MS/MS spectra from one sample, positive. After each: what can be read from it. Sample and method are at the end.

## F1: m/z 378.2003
84.043 / 163 <C4H6NO+>
86.096 / 999 <C5H12N+>
102.053 / 99
115.087 / 116 <C5H11N2O+>
116.068 / 93
120.079 / 183
129.103 / 158
133.060 / 113 <C4H9N2O3+>
167.081 / 159 <C8H11N2O2+>
173.127 / 103 <C8H17N2O2+>
183.149 / 547 <C10H19N2O+>
184.110 / 128
187.142 / 92 <C9H19N2O2+>
203.067 / 114 <C7H11N2O5+>
211.146 / 245 <C16H19+>
212.104 / 421
212.141 / 95
213.087 / 124 <C9H13N2O4+>
215.139 / 93 <C10H19N2O3+>
226.120 / 122 <C12H18O4+•>
229.155 / 501 <C11H21N2O3+>
230.112 / 444 <C9H16N3O4+>
243.135 / 116 <C11H19N2O4+>
263.140 / 180 <C14H19N2O3+>
264.142 / 117
279.169 / 141 <C15H23N2O3+ (loss of C4H5NO2)>
309.146 / 95
376.227 / 232
Annotation: Best ion formula, uncertain: C19H28N3O5+. The call may need more than this one scan. Confidence 0.53. Observed at 2.5 min.
Possible structures for C19H27N3O5 [M+H]+ (probability): Tyr-Pro-Val, CC(C)C(NC(=O)C1CCCN1C(=O)C(N)Cc1ccc(O)cc1)C(=O)O 0.33; something else 0.67

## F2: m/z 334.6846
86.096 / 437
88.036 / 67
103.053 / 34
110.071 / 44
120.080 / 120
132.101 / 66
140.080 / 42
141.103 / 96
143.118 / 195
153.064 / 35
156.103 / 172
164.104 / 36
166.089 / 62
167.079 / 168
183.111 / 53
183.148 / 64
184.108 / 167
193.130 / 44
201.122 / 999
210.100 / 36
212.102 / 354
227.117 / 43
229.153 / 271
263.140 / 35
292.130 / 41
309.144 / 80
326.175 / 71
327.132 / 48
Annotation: Low-mass fragments fit 86.096 C5H12N+. Commonly read as 86.096 (leucine or isoleucine immonium), though other structures fit. Observed at 2.6 min.

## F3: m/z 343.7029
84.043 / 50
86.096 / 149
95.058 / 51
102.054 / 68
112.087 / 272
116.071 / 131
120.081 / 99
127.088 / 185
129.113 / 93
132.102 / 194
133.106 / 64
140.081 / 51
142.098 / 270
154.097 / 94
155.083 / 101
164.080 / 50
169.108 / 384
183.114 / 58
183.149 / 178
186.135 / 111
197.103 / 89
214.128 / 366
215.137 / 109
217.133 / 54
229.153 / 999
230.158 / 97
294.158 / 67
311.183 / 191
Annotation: Low-mass fragments fit 116.071 C5H10NO2+, 102.054 C4H8NO2+, 86.096 C5H12N+. Observed at 2.6 min.

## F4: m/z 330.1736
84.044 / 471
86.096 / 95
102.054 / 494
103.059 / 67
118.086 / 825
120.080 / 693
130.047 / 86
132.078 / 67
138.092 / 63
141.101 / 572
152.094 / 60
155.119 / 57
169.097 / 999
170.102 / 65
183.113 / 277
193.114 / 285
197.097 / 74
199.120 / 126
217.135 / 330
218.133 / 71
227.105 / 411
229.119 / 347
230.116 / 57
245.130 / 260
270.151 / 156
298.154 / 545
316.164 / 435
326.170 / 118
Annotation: Mass differences fit C2H4O2 to 270.151. Low-mass fragments fit 118.086 C5H12NO2+, 102.054 C4H8NO2+, 86.096 C5H12N+, 84.044 C4H6NO+. Commonly read as 84.044 (glutamate or glutamine fragment), though other structures fit. Observed at 2.6 min.

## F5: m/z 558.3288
171.149 / 27
199.145 / 33
263.139 / 201 <C14H19N2O3+>
264.143 / 29
360.192 / 999 <C19H26N3O4+>
361.195 / 222
362.200 / 25
Annotation: Likely CC(C)C(N)C(=O)NC(C(=O)N1CCCC1C(=O)N1CCCC1C(=O)NC(Cc1ccccc1)C(=O)O)C(C)C or a close isomer (C29H43N5O6, [M+H]+). Confidence 0.78. Observed at 2.6 min.
Possible structures for C29H43N5O6 [M+H]+ (probability): CC(C)C(N)C(=O)NC(C(=O)N1CCCC1C(=O)N1CCCC1C(=O)NC(Cc1ccccc1)C(=O)O)C(C)C 0.78; something else 0.22

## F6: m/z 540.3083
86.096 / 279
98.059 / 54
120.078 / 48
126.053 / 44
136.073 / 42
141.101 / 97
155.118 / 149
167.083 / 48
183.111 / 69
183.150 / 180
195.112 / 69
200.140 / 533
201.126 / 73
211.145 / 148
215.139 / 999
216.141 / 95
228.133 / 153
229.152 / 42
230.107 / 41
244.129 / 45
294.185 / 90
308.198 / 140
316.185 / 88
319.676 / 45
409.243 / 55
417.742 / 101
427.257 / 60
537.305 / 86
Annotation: Low-mass fragments fit 155.118 C8H15N2O+, 86.096 C5H12N+. Commonly read as 86.096 (leucine or isoleucine immonium), though other structures fit. Observed at 2.6 min.

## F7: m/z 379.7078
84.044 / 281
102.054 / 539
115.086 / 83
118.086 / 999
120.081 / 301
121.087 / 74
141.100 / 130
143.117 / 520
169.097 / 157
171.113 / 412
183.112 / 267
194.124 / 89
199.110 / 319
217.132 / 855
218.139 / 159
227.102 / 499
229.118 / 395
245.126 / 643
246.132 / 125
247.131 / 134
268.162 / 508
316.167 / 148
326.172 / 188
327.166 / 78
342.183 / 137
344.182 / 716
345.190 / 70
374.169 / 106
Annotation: Low-mass fragments fit 118.086 C5H12NO2+, 115.086 C5H11N2O+, 102.054 C4H8NO2+, 84.044 C4H6NO+. Commonly read as 84.044 (glutamate or glutamine fragment), though other structures fit. Observed at 2.7 min.

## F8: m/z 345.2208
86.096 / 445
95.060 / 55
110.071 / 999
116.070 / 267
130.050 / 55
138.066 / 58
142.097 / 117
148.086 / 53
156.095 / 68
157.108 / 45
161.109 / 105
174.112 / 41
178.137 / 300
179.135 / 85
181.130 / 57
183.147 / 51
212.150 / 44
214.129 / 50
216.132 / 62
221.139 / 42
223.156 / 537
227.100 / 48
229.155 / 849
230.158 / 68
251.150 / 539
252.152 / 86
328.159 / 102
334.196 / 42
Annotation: Likely magnesium adduct ion: MgC13H34N2O5Na+. Confidence 0.51. Observed at 2.7 min.

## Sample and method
Organism listed for the study: Homo sapiens
Instrument: maXis
Setting: aerobic
Strain: Staphylococcus epidermidis NIHLM023
Method: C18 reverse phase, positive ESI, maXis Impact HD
Medium: brain heart infusion broth
Material: culture supernatant
Extract: SPE, 100% methanol elution
Project: HMP cultures full set
Tags: bacteria, cultures, gut
Repository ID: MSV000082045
